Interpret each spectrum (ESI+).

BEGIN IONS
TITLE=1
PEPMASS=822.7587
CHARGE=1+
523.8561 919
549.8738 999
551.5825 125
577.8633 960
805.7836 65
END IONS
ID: Ion formula probably C51H100NO6+. This scan alone may not settle the call. Some main peaks are unassigned, so the spectrum may be mixed. RT = 1665 s

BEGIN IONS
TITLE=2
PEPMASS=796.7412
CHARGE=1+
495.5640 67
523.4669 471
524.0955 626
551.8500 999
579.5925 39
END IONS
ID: Composition C49H98NO6+; not identified further. Some main peaks are unassigned, so the spectrum may be mixed. RT = 1667 s

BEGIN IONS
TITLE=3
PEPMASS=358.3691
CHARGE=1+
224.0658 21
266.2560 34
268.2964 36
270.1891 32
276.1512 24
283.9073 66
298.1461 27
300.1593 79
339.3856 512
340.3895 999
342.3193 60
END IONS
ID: Composition C22H48NO2+; not identified further. This scan alone may not settle the call. Some main peaks are unassigned, so the spectrum may be mixed. RT = 1676 s

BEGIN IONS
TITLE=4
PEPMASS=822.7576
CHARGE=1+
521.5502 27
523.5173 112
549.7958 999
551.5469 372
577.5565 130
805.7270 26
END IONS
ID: Ion formula probably C51H100NO6+. This scan alone may not settle the call. Some main peaks are unassigned, so the spectrum may be mixed. RT = 1674 s

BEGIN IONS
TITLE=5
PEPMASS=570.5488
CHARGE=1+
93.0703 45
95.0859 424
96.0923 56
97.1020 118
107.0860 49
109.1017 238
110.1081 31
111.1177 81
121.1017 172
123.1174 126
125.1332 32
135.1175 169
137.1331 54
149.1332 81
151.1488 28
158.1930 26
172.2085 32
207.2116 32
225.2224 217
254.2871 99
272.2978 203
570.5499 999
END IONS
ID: Small ions: 151.1488 C11H19+, 149.1332 C11H17+, 137.1331 C10H17+, 135.1175 C10H15+, 125.1332 C9H17+, 123.1174 C9H15+, 121.1017 C9H13+, 111.1177 C8H15+, 109.1017 C8H13+, 107.0860 C8H11+, 97.1020 C7H13+, 95.0859 C7H11+, 93.0703 C7H9+. Candidate ion formulas, none certain: C35H72NO4+ 0.36. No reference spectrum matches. RT = 1667 s

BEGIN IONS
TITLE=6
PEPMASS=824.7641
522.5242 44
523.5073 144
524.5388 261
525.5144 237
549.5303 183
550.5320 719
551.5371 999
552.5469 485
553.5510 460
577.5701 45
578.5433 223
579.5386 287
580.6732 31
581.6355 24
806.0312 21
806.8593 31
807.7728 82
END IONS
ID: Ion formula probably C51H100NO6+. The selected precursor is its M+2 isotope peak. RT = 1677 s

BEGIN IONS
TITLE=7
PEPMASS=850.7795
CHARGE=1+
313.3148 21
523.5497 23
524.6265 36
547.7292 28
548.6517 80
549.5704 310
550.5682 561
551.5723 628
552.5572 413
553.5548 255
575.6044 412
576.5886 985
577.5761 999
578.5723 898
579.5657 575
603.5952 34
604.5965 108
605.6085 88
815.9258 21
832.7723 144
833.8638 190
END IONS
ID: Composition C53H102NO6+; not identified further. The selected precursor is its M+2 isotope peak. RT = 1674 s

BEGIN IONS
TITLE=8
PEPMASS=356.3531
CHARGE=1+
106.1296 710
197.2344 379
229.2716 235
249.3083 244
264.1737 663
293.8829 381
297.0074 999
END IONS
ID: Ion formula probably C22H46NO2+. Some main peaks are unassigned, so the spectrum may be mixed. RT = 1673 s

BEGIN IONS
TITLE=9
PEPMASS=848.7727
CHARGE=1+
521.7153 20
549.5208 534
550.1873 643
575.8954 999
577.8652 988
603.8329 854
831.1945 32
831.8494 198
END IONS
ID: Ion formula probably C53H102NO6+. This scan alone may not settle the call. Some main peaks are unassigned, so the spectrum may be mixed. RT = 1664 s

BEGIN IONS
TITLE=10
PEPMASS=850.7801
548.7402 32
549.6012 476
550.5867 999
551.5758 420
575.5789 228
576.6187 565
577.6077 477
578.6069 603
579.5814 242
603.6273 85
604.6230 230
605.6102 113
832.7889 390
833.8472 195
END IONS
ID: Ion formula probably C53H102NO6+. The selected precursor is its M+2 isotope peak. RT = 1666 s

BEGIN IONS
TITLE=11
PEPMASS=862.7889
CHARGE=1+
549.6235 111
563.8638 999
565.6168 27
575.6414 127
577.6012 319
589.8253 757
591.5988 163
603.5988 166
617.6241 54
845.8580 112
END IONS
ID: Ion formula probably C54H104NO6+. This scan alone may not settle the call. Some main peaks are unassigned, so the spectrum may be mixed. RT = 1678 s

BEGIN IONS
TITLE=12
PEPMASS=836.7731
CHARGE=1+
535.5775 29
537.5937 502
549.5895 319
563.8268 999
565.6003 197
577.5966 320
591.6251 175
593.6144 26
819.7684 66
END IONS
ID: Ion formula probably C52H102NO6+. RT = 1675 s

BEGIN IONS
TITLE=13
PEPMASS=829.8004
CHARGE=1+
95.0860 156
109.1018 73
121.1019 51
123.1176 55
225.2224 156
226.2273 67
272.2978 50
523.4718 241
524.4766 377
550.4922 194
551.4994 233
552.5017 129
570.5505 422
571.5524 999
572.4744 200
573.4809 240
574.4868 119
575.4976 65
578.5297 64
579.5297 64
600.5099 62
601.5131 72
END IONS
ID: Small ions: 123.1176 C9H15+, 121.1019 C9H13+, 109.1018 C8H13+, 95.0860 C7H11+. Formula: undetermined. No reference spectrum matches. RT = 1672 s

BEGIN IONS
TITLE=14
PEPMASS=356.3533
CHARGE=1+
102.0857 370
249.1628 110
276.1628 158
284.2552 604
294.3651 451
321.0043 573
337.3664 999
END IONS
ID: Composition C22H46NO2+; not identified further. Some main peaks are unassigned, so the spectrum may be mixed. RT = 1664 s

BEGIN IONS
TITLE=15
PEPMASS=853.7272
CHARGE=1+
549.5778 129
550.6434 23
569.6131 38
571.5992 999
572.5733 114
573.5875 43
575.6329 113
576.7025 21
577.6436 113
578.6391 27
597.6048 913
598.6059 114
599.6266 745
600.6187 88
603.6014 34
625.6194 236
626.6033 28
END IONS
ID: Composition C53H98NaO6+; not identified further. This scan alone may not settle the call. RT = 1669 s

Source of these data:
Sample origin: Homo sapiens
Instrument: LTQ Orbitrap Velos
Study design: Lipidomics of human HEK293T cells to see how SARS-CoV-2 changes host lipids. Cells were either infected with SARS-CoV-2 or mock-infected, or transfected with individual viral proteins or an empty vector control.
Sample: time: 48 h; treatment: viral protein S plasmid; strain: HEK293T; material: cells
Project: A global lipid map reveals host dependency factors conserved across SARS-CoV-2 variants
